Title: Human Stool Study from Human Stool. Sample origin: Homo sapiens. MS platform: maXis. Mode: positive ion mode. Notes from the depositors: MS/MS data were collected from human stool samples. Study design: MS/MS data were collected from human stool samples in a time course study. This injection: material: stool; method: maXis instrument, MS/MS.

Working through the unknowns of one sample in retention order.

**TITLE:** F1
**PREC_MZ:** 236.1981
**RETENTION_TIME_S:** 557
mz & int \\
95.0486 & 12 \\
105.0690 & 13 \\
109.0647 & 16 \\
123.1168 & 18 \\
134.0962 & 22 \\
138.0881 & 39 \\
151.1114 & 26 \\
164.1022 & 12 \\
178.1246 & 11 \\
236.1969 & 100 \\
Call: Low-mass fragments fit 105.0690 C8H9+.

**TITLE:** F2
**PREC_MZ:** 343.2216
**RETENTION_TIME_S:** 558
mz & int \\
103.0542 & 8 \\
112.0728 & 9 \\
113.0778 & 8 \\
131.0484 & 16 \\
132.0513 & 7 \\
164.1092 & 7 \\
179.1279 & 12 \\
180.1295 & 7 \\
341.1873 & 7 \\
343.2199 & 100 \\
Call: Ion formula C20H32NaO3+; adduct and structure open. This ion alone may not settle the call.

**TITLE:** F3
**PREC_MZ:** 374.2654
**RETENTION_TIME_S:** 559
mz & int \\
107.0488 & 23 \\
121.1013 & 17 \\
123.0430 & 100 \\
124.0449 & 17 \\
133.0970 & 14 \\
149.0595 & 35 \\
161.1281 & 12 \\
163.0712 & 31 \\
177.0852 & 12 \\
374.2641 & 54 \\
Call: Ion formula probably C23H36NO3+. (p = 0.56).
Peaks: 374.2641: precursor; 149.0595: C9H9O2+; 123.0430: C7H7O2+; 121.1013: C9H13+; 107.0488: C7H7O+

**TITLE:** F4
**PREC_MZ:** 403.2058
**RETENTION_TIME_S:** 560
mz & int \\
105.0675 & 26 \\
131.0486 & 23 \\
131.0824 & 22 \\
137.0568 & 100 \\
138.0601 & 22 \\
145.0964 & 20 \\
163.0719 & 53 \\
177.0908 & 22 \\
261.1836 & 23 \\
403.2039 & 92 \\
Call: Ion formula probably C21H32NaO6+. (p = 0.62).
Peaks: 403.2039: precursor; 261.1836: C17H25O2+; 177.0908: C11H13O2+; 163.0719: C8H12NaO2+; 137.0568: C6H10NaO2+; 131.0486: C9H7O+
Structure candidates for C21H32O6 [M+Na]+, most likely first: Diacetoxy-6-gingerdiol, CCCCCC(CC(CCc1ccc(O)c(OC)c1)OC(C)=O)OC(C)=O 0.32; CCCC(=O)OC(CCc1ccc(O)c(OC)c1)CC(CCC)OC(C)=O (in silico) 0.03; something else 0.65

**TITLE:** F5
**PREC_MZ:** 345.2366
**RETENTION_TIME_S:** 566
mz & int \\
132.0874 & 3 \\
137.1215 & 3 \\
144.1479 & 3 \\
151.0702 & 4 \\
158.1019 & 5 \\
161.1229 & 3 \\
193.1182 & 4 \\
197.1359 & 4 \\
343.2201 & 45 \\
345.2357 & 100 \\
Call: Ion formula C20H34NaO3+; adduct and structure open. This ion alone may not settle the call.

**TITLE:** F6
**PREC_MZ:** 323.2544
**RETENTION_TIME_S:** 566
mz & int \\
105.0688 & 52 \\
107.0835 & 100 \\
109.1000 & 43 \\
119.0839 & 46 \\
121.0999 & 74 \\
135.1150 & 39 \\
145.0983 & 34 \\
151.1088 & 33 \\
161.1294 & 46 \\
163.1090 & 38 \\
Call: Ion formula probably C20H35O3+. (p = 0.80).
Peaks: 135.1150: C10H15+; 121.0999: C9H13+; 119.0839: C9H11+; 109.1000: C8H13+; 105.0688: C8H9+

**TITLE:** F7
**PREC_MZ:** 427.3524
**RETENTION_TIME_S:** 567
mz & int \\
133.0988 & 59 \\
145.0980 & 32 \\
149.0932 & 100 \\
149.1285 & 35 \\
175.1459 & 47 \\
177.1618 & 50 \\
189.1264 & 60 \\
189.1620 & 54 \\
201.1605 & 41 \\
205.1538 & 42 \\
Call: Ion formula probably C29H47O2+. A better scan would help confirm this. Much of the strong signal is not assigned to this ion.

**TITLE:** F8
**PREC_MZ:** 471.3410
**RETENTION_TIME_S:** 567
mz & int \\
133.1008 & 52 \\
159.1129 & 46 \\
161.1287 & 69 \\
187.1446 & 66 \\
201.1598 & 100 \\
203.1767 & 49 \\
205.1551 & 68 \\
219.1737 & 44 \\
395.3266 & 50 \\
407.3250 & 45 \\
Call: Ion formula C30H47O4+; adduct and structure open. A better scan would help confirm this. Much of the strong signal is not assigned to this ion.
